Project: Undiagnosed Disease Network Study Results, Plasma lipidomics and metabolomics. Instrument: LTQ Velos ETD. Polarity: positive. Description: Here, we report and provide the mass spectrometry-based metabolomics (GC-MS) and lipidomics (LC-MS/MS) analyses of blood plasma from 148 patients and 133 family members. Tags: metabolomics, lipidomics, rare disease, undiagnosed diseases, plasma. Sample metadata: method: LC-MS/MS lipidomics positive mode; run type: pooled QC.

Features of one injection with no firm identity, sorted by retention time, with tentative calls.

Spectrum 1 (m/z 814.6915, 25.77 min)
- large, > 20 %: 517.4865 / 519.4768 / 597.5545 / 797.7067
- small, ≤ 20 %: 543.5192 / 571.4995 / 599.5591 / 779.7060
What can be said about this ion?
The ion is C51H92NO6+. This scan alone may not settle the call. Much of the strong signal is not assigned to this ion.

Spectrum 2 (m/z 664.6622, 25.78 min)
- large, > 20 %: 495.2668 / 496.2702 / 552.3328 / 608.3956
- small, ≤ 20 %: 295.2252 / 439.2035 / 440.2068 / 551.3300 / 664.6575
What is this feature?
Best ion formula, uncertain: C43H86NO3+. Much of the strong signal is not assigned to this ion.

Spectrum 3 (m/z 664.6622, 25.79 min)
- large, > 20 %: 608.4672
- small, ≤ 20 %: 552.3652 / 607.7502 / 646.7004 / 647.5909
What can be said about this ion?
Best ion formula, uncertain: C43H86NO3+. This scan alone may not settle the call. Much of the strong signal is not assigned to this ion.

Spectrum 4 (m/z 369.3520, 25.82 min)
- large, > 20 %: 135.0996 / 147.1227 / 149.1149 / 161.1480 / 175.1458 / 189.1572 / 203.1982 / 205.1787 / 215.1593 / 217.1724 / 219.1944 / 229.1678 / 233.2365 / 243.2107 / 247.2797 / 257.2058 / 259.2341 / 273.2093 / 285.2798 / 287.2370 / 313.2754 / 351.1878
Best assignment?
Best ion formula, uncertain: C27H45+. Much of the strong signal is not assigned to this ion.

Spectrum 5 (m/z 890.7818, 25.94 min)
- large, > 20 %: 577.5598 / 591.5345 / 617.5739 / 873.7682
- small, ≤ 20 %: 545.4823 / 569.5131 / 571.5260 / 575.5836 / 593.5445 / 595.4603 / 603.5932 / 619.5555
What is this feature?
Best ion formula, uncertain: C55H104NO7+. Likely class: Glycerolipids. This scan alone may not settle the call. (p = 0.90).
Assigned peaks: 617.5739 = C37H77O6+; 591.5345 = C38H71O4+; 569.5131 = C35H69O5+; 545.4823 = C35H63NO3+•

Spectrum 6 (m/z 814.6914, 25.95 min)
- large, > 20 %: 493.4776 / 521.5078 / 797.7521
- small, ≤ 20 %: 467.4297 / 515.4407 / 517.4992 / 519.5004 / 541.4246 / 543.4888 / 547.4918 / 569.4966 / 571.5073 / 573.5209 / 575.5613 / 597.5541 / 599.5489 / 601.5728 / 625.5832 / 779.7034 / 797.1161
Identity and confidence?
Best ion formula, uncertain: C51H92NO6+.

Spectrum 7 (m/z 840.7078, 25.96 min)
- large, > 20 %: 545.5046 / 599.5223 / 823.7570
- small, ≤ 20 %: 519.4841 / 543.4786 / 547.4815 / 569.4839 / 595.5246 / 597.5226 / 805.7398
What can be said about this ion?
Best ion formula, uncertain: C53H94NO6+. This scan alone may not settle the call. Much of the strong signal is not assigned to this ion.

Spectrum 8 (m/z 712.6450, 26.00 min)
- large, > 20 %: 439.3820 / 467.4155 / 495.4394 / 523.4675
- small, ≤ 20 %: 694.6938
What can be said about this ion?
The ion is C43H86NO6+. This scan alone may not settle the call.
